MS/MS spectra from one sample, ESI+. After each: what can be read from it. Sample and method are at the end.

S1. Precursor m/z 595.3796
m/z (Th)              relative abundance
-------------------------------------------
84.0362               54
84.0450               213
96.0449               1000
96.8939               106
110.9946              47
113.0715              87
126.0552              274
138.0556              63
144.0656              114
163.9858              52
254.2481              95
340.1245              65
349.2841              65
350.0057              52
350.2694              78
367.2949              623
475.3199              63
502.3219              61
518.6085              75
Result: By mass alone: 144.0656 C6H10NO3+, 138.0556 C7H8NO2+, 126.0552 C6H8NO2+, 113.0715 C5H9N2O+, 96.0449 C5H6NO+, 84.0450 C4H6NO+. Retention time: 679 s.

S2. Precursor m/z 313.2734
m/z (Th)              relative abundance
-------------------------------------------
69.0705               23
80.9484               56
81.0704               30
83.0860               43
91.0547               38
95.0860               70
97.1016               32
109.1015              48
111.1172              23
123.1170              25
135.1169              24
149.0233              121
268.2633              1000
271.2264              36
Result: The ion is C19H37O3+. Much of the strong signal is not assigned to this ion. Retention time: 699 s.

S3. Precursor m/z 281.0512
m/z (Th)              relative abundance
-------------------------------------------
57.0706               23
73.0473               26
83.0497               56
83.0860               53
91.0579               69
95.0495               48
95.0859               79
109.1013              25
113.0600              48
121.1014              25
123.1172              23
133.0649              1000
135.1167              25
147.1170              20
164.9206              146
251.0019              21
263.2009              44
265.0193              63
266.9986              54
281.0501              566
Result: Unknown. Retention time: 682 s.

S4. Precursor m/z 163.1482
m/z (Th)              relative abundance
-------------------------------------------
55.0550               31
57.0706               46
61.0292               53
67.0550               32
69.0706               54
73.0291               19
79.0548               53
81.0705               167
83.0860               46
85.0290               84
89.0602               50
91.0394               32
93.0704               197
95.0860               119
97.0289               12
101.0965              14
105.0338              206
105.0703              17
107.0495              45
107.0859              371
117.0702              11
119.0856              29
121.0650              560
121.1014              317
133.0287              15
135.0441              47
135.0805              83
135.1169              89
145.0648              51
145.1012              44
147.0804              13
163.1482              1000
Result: The ion is C12H19+. Retention time: 689 s.
Peaks:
  55.0550: C4H7+
  57.0706: C4H9+
  67.0550: C5H7+ loss of C7H12
  69.0706: C5H9+ loss of C7H10
  79.0548: C6H7+ loss of C6H12
  81.0705: C6H9+ loss of C6H10
  83.0860: C6H11+ loss of C6H8
  93.0704: C7H9+ loss of C5H10
  95.0860: C7H11+ loss of C5H8
  107.0859: C8H11+ loss of C4H8
  119.0856: C9H11+ loss of C3H8
  121.1014: C9H13+ loss of C3H6
  135.1169: C10H15+ loss of C2H4
  163.1482: C12H19+ (precursor)

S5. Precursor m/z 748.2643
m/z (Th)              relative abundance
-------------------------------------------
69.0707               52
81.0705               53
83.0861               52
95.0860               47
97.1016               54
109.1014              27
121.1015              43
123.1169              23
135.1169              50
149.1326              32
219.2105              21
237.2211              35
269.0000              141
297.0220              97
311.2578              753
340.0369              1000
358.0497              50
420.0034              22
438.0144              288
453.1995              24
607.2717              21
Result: By mass alone: 135.1169 C10H15+, 97.1016 C7H13+, 83.0861 C6H11+, 81.0705 C6H9+, 69.0707 C5H9+. Retention time: 705 s.

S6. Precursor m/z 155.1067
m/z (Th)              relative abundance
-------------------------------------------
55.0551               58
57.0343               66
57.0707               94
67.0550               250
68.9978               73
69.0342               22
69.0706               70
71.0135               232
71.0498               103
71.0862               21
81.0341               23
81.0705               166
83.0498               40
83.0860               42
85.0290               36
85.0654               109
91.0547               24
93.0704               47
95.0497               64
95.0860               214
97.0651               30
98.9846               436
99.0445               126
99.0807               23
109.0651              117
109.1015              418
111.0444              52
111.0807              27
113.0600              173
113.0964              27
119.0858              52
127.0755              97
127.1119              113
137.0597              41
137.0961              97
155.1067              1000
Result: C9H15O2+; most likely C9H14O2 as [M+H]+. No structure assigned. Retention time: 698 s.
Peaks:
  55.0551: C4H7+
  57.0343: C3H5O+ loss of C6H10O
  57.0707: C4H9+ loss of C5H6O2
  67.0550: C5H7+ loss of C4H8O2
  68.9978: C3HO2+ loss of C6H14
  69.0342: C4H5O+ loss of C5H10O
  69.0706: C5H9+ loss of C4H6O2
  71.0135: C3H3O2+ loss of C6H12
  71.0498: C4H7O+ loss of C5H8O
  71.0862: C5H11+ loss of C4H4O2
  81.0341: C5H5O+ loss of C4H10O
  81.0705: C6H9+ loss of C3H6O2
  83.0498: C5H7O+ loss of C4H8O
  83.0860: C6H11+ loss of C3H4O2
  85.0290: C4H5O2+ loss of C5H10
  85.0654: C5H9O+ loss of C4H6O
  91.0547: C7H7+ loss of C2H8O2
  93.0704: C7H9+ loss of C2H6O2
  95.0497: C6H7O+ loss of C3H8O
  95.0860: C7H11+ loss of C2H4O2
  97.0651: C6H9O+ loss of C3H6O
  99.0445: C5H7O2+ loss of C4H8
  99.0807: C6H11O+ loss of C3H4O
  109.0651: C7H9O+ loss of C2H6O
  109.1015: C8H13+ loss of CH2O2
  111.0444: C6H7O2+ loss of C3H8
  111.0807: C7H11O+ loss of C2H4O
  113.0600: C6H9O2+ loss of C3H6
  113.0964: C7H13O+ loss of C2H2O
  119.0858: C9H11+ loss of 2 H2O
  127.0755: C7H11O2+ loss of C2H4
  127.1119: C8H15O+ loss of CO
  137.0961: C9H13O+ loss of H2O
  155.1067: C9H15O2+ (precursor)

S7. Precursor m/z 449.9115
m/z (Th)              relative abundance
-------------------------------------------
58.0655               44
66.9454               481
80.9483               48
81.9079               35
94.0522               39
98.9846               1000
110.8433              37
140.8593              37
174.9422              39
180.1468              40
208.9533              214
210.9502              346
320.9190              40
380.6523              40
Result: Reads as inorganic or metal-containing ion. Retention time: 675 s.

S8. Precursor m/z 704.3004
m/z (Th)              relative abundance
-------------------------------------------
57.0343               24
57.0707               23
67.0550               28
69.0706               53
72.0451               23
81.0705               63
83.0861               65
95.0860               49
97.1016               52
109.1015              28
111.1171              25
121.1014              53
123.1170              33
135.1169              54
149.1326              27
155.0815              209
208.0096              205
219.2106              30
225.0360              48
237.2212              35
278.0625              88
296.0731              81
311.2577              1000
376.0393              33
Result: By mass alone: 135.1169 C10H15+, 121.1014 C9H13+, 97.1016 C7H13+, 83.0861 C6H11+, 81.0705 C6H9+, 69.0706 C5H9+. Retention time: 705 s.

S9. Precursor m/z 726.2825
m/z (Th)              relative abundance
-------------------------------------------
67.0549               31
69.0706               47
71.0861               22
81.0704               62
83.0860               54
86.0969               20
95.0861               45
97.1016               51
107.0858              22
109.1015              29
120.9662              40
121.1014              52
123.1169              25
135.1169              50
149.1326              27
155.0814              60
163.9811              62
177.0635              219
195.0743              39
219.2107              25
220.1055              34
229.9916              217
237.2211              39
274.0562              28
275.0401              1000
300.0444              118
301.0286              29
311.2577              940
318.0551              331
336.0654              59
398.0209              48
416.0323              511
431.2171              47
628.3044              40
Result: By mass alone: 121.1014 C9H13+, 97.1016 C7H13+, 83.0860 C6H11+, 81.0704 C6H9+. Retention time: 705 s.

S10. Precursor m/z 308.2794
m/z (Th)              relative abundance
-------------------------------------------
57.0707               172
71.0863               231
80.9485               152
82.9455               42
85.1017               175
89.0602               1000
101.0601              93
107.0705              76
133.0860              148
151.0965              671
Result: [M+NH4]+ of C16H34O4; a weak lead is 2-[2-(2-decoxyethoxy)ethoxy]ethanol, CCCCCCCCCCOCCOCCOCCO or something close to it. Likely class: Organooxygen compounds. Retention time: 715 s.
Candidates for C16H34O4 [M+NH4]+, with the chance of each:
  2-[2-(2-decoxyethoxy)ethoxy]ethanol, CCCCCCCCCCOCCOCCOCCO 0.39
  2-[2-(2-decan-2-yloxyethoxy)ethoxy]ethanol, CCCCCCCCC(C)OCCOCCOCCO 0.18
  something else 0.43
Peaks:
  57.0707: C4H9+
  71.0863: C5H11+
  85.1017: C6H13+
  101.0601: C5H9O2+
  107.0705: C4H11O3+
  151.0965: C6H15O4+

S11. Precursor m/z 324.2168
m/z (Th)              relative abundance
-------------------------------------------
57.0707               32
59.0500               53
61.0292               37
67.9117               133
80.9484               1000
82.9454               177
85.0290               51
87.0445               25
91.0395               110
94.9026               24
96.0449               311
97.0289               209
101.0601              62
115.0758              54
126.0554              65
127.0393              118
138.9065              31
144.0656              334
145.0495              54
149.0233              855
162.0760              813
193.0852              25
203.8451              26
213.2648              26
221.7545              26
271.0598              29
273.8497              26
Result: Ion formula probably C18H30NO4+. The call may need more than this one scan. Retention time: 714 s.
Peaks:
  59.0500: C3H7O+
  85.0290: C4H5O2+
  91.0395: C3H7O3+
  97.0289: C5H5O2+
  101.0601: C5H9O2+
  115.0758: C6H11O2+
  127.0393: C6H7O3+
  145.0495: C6H9O4+
  149.0233: C8H5O3+
  162.0760: C6H12NO4+

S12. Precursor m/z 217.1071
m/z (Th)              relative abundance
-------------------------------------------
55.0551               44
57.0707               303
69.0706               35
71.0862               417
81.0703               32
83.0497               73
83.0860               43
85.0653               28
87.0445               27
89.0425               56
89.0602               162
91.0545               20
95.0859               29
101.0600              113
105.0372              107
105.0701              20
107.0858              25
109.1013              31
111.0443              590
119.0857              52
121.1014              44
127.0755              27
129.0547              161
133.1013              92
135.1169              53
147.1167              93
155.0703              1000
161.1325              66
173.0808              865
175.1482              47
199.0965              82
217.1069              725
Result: Ion formula probably C9H14N4NaO+. Retention time: 678 s.

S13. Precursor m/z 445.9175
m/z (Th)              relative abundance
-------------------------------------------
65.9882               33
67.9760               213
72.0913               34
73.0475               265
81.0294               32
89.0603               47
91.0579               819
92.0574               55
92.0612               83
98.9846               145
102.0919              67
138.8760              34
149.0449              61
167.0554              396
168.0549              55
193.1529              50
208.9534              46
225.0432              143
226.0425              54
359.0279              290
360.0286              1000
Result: Reads as siloxane background ion. Retention time: 678 s.

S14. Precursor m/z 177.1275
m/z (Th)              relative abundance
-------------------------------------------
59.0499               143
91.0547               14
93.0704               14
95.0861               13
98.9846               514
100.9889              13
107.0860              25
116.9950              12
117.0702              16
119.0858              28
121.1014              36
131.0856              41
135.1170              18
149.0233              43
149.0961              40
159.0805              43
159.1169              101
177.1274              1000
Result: The ion is C12H17O+. Retention time: 691 s.

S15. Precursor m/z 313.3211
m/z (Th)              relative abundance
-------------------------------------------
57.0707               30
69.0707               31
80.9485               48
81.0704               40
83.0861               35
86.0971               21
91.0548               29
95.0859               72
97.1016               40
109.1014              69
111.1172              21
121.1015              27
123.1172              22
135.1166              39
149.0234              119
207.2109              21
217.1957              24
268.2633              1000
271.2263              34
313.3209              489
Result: [M+H]+ of C19H40N2O; a weak lead is N-[3-(dimethylamino)propyl]tetradecanamide, CCCCCCCCCCCCCC(=O)NCCCN(C)C or something close to it. Retention time: 698 s.
Candidates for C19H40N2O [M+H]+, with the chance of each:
  N-[3-(dimethylamino)propyl]tetradecanamide, CCCCCCCCCCCCCC(=O)NCCCN(C)C 0.65
  something else 0.35
Peaks:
  95.0859: C7H11+
  97.1016: C7H13+
  109.1014: C8H13+
  268.2633: C17H34NO+ loss of C2H7N
  313.3209: C19H41N2O+ (precursor)

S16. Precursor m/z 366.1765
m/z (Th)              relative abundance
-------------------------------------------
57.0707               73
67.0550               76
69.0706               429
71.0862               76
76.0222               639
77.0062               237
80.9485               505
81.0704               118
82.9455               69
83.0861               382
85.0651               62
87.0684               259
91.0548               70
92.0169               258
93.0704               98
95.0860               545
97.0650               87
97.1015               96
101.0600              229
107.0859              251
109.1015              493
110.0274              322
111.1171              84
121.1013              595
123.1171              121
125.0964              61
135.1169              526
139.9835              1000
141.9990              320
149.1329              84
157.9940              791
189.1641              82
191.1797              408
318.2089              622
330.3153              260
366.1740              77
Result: By mass alone: 149.1329 C11H17+, 135.1169 C10H15+, 125.0964 C8H13O+, 123.1171 C9H15+, 121.1013 C9H13+, 111.1171 C8H15+, 109.1015 C8H13+, 107.0859 C8H11+, 101.0600 C5H9O2+, 97.1015 C7H13+, 97.0650 C6H9O+, 95.0860 C7H11+, 93.0704 C7H9+, 91.0548 C7H7+, 85.0651 C5H9O+, 83.0861 C6H11+, 81.0704 C6H9+, 71.0862 C5H11+, 69.0706 C5H9+, 67.0550 C5H7+, 57.0707 C4H9+. Retention time: 685 s.

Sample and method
Study organism: Bathymodiolus antarcticus|1684310
Acquired on: Q Exactive
Preparation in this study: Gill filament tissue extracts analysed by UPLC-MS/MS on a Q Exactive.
Material: gill filament
Project: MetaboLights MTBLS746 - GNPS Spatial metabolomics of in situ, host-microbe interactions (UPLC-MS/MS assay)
Keywords: GNPS Metabolomics MetaboLights
